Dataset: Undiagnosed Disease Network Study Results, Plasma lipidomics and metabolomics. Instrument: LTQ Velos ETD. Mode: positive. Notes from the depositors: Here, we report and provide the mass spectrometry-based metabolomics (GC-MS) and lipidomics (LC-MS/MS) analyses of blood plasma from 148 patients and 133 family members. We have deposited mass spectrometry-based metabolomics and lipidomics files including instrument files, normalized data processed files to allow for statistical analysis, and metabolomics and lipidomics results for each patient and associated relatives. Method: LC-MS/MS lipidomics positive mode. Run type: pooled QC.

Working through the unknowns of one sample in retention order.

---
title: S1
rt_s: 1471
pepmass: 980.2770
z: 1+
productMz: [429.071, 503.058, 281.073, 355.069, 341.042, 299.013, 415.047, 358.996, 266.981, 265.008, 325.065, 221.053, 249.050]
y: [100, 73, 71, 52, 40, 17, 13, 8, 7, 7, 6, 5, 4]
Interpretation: Ion C45H51NNaO22+, likely [M+Na]+ of C45H51NO22; structure open. This scan alone may not settle the call.
Peaks: 503.058 C24H16NaO11+ | 355.069 C18H13NO7+• | 341.042 C19H10NaO5+ | 299.013 C7H9NO12+•

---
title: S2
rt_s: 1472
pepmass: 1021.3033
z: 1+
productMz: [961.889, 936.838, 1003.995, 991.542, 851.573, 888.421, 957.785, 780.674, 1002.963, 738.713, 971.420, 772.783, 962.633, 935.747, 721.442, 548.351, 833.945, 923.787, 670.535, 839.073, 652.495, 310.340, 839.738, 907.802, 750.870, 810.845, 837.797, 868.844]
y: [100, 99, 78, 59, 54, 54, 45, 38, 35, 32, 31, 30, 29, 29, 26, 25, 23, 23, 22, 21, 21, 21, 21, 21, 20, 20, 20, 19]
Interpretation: Ion formula probably C47H54N2NaO22+. Another ion of the same compound would help confirm this. Some main peaks are unassigned, so the spectrum may be mixed.

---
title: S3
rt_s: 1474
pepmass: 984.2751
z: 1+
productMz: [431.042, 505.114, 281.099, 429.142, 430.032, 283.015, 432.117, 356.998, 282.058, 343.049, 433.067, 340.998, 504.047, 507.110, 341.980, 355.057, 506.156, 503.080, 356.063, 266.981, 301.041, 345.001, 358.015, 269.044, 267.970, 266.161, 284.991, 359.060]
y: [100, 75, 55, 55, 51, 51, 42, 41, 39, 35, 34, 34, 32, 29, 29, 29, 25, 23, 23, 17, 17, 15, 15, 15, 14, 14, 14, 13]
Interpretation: Likely siloxane background ion. This scan alone may not settle the call.

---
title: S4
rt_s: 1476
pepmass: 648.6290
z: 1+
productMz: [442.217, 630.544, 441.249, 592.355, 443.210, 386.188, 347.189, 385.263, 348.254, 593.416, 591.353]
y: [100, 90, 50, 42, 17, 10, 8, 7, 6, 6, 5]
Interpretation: Ion formula C42H82NO3+; adduct and structure open. This scan alone may not settle the call. Some main peaks are unassigned, so the spectrum may be mixed.

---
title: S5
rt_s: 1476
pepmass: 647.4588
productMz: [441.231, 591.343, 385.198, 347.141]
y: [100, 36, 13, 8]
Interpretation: Ion formula C42H64O3P+; adduct and structure open. This scan alone may not settle the call. Some main peaks are unassigned, so the spectrum may be mixed.

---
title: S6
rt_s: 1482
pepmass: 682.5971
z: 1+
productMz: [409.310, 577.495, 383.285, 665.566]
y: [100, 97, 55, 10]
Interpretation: Ion formula probably C41H80NO6+. This scan alone may not settle the call. Some main peaks are unassigned, so the spectrum may be mixed.

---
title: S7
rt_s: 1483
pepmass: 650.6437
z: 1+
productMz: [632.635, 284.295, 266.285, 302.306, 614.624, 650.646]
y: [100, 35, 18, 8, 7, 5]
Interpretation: Tentatively the lipid Cer 42:1;O2 (C42H83NO3, [M+H]+).
Peaks: 650.646 C42H84NO3+ (precursor) | 632.635 C42H82NO2+ (loss of H2O) | 614.624 C42H80NO+ (loss of 2 H2O) | 302.306 C18H40NO2+ | 284.295 C18H38NO+ | 266.285 C18H36N+

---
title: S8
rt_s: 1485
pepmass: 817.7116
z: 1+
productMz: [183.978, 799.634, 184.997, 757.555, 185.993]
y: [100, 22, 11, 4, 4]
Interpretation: Ion formula probably C47H98N2O6P+. This scan alone may not settle the call.

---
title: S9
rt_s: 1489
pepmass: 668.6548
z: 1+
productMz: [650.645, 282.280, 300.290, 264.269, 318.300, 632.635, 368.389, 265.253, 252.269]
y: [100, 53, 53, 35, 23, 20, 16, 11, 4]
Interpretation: Probably Cer 42:0;O3, C42H85NO4, as [M+H]+.
Peaks: 650.645 C42H84NO3+ (loss of H2O) | 632.635 C42H82NO2+ (loss of 2 H2O) | 368.389 C24H50NO+ | 318.300 C18H40NO3+ | 300.290 C18H38NO2+ | 282.280 C18H36NO+ | 265.253 C18H33O+ | 264.269 C18H34N+ | 252.269 C17H34N+

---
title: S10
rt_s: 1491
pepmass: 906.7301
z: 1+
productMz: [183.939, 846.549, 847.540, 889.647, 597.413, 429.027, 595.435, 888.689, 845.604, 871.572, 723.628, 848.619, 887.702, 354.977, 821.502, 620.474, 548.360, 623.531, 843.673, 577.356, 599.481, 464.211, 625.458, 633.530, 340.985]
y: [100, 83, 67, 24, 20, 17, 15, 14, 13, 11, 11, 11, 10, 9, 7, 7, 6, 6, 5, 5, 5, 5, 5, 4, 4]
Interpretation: Ion formula probably C54H101NO7P+. This scan alone may not settle the call. Some main peaks are unassigned, so the spectrum may be mixed.

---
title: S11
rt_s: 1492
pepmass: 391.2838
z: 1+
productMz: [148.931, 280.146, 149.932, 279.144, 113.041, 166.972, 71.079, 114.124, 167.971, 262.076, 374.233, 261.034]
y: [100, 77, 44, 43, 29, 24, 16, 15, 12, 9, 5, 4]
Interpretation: Ion formula C24H39O4+; adduct and structure open. This scan alone may not settle the call. Some main peaks are unassigned, so the spectrum may be mixed.

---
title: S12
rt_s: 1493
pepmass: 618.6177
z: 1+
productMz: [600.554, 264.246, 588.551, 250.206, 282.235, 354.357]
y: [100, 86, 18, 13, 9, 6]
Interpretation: Ion formula C41H80NO2+; adduct and structure open. This scan alone may not settle the call. Some main peaks are unassigned, so the spectrum may be mixed.

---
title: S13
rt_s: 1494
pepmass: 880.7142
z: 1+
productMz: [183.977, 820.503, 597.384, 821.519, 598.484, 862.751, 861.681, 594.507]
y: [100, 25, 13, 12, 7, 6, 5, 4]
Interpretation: Ion formula probably C52H99NO7P+. This scan alone may not settle the call.

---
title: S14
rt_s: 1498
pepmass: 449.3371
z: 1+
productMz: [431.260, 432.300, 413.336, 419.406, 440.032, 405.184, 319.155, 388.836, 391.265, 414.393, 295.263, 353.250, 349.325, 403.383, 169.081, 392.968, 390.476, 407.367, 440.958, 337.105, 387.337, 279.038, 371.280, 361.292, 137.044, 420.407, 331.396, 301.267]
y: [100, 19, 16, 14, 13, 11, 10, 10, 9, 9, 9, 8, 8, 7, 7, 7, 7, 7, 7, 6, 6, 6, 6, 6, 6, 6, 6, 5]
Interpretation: Ion formula probably C26H45N2O4+. This scan alone may not settle the call. Some main peaks are unassigned, so the spectrum may be mixed.

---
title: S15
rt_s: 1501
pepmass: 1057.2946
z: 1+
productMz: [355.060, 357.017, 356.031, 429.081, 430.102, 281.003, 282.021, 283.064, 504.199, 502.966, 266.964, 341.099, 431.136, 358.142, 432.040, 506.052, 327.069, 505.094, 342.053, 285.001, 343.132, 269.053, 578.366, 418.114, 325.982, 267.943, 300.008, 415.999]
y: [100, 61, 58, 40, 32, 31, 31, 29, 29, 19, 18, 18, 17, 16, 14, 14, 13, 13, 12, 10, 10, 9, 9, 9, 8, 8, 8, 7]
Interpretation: Likely siloxane background ion. This scan alone may not settle the call.

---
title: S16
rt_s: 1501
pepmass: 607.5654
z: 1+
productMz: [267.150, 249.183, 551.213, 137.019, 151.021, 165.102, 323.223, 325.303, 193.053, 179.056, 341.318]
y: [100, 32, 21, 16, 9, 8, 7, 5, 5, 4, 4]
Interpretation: Ion formula C39H75O4+; adduct and structure open. This scan alone may not settle the call. Some main peaks are unassigned, so the spectrum may be mixed.

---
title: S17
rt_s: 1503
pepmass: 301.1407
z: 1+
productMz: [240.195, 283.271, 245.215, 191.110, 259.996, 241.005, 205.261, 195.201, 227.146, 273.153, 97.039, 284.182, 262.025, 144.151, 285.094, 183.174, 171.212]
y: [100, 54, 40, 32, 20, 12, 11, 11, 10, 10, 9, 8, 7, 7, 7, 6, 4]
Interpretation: Ion formula probably C16H22NaO4+. Some main peaks are unassigned, so the spectrum may be mixed.

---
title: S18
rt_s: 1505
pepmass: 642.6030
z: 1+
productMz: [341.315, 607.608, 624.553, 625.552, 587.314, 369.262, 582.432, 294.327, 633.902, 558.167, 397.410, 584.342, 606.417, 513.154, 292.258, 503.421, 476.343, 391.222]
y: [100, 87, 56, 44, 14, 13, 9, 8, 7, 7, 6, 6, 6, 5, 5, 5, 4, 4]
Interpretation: Ion formula probably C39H80NO5+. Some main peaks are unassigned, so the spectrum may be mixed.

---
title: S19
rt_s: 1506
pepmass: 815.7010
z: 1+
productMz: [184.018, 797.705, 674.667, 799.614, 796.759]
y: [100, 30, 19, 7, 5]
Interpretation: Ion formula probably C47H96N2O6P+.
